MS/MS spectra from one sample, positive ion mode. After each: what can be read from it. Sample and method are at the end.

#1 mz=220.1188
strong (>30%): 90.0552 [C3H8NO2+] 84.9589 98.0229 [C4H4NO2+]
medium (5-30%): 85.0623 59.0495 [C3H7O+] 184.0964 [C9H14NO3+ (2 H2O lost)] 115.0084 113.9941 161.0045 174.0526 70.0674 160.0971 [C7H14NO3+ (C2H4O2 lost)] 202.1049 152.9928 56.9630 74.9305 140.9358 192.9126 166.9966 72.0450 [C3H6NO+] 220.1226 210.8883
weak (<5%): 202.9591 144.9240 145.9020 188.9561 103.0737 178.8875 156.9324 179.0573 86.0972 90.0890 188.9049 97.1032 173.0448 148.0730
Result: [M+H]+ of C9H17NO5; best candidate, uncertain: pantothenic acid, CC(C)(CO)C(O)C(=O)NCCC(=O)O. Estimated probability 0.56. tR 284 s.
Possible structures for C9H17NO5 [M+H]+ (probability): pantothenic acid, CC(C)(CO)C(O)C(=O)NCCC(=O)O (0.56); something else (0.44)

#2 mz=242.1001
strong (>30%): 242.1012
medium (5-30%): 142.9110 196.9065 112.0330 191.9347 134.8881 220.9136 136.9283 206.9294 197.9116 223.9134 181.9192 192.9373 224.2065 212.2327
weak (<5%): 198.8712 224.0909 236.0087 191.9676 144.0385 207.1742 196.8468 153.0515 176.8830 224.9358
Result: Best ion formula, uncertain: C9H17NNaO5+. A better scan would help confirm this. Much of the strong signal is not assigned to this ion. tR 285 s.

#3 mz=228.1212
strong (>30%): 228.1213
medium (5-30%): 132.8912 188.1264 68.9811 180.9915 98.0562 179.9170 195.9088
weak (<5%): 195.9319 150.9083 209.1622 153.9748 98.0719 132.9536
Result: Composition C9H19NNaO4+; not identified further. This ion alone may not settle the call. tR 286 s.

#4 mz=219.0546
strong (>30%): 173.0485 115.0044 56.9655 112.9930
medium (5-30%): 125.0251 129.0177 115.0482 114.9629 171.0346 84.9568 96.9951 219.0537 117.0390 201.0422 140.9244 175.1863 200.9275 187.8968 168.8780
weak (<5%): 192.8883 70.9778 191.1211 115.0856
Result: Likely calcium adduct ion: CaC7H15O5+. Estimated probability 0.86. tR 286 s.

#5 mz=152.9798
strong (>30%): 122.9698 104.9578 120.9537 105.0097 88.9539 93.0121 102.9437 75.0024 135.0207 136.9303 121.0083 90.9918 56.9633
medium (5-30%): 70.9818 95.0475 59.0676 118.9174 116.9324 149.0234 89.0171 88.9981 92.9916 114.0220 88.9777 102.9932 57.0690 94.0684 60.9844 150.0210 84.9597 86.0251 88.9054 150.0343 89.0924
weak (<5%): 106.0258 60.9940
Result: Likely inorganic or metal-containing ion. Estimated probability 0.80. tR 287 s.

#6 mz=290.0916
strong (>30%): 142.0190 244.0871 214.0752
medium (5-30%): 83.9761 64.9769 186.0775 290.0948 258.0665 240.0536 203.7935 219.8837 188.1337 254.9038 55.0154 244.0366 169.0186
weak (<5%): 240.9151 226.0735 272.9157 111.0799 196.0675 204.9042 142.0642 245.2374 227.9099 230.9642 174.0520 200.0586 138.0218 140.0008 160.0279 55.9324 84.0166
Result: Mass differences fit CH2O2 to 244.0871. Ranked ion formulas (unconfirmed): C11H17ClN3O4+ (score 0.30, explains 61%). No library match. tR 288 s.

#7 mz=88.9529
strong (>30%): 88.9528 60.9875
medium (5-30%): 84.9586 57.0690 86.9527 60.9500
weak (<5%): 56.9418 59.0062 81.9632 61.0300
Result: Likely inorganic or metal-containing ion. Estimated probability 0.80. tR 288 s.

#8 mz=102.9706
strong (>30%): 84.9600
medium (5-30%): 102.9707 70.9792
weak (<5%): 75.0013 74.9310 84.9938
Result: Likely inorganic or metal-containing ion. Estimated probability 0.80. tR 289 s.

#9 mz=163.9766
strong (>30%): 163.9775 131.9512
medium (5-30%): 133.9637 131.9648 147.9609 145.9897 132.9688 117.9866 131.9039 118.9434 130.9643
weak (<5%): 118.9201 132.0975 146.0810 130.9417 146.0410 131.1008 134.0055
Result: Likely inorganic or metal-containing ion. A better scan would help confirm this. Estimated probability 0.70. tR 292 s.

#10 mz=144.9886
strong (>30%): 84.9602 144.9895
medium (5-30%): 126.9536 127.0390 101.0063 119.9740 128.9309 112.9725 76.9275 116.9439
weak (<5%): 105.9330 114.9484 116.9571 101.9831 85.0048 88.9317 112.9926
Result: Likely inorganic or metal-containing ion. Estimated probability 0.80. tR 293 s.

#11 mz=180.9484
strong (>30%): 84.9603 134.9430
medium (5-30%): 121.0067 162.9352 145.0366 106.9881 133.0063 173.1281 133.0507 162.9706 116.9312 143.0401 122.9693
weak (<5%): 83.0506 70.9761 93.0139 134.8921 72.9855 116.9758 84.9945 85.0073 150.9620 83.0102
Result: Likely inorganic or metal-containing ion. Estimated probability 0.80. tR 297 s.

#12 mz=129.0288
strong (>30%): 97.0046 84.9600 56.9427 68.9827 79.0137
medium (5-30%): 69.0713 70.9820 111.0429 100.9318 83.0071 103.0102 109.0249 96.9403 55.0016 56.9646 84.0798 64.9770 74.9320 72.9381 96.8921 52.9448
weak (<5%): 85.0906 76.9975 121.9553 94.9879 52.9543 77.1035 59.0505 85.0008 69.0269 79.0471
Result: Likely inorganic or metal-containing ion. A better scan would help confirm this. Estimated probability 0.78. tR 298 s.

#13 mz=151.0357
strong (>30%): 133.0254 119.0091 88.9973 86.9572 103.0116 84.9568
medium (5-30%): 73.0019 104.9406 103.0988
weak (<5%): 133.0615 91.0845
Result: Mass differences fit H2O to 133.0254, CH4O to 119.0091. No formula scored well. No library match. tR 299 s.

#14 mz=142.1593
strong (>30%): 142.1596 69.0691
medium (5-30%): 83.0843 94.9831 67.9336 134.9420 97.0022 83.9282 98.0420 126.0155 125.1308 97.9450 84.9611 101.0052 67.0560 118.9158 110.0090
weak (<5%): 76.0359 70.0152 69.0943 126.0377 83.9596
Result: Composition C9H20N+; not identified further. tR 299 s.

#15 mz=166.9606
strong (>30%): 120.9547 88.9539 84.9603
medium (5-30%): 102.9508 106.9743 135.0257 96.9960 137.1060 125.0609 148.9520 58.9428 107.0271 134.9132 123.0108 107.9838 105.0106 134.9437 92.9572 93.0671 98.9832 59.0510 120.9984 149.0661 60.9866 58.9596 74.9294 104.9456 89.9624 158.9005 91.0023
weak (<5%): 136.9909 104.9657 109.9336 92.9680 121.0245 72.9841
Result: Likely inorganic or metal-containing ion. A better scan would help confirm this. Estimated probability 0.76. tR 302 s.

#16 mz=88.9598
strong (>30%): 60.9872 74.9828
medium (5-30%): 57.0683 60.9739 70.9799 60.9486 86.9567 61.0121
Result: Likely inorganic or metal-containing ion. Estimated probability 0.80. tR 302 s.

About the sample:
Species: Mus musculus
Acquired on: 6545 Q-TOF LC/MS
This injection: treatment: LPS ARDS plus IL4 engineered EVs; extract: chloroform-methanol-water (1:3:1); material: bronchoalveolar lavage fluid; health: ARDS model; latitude and longitude as deposited: 40.00 N, 83.02 W
Dataset: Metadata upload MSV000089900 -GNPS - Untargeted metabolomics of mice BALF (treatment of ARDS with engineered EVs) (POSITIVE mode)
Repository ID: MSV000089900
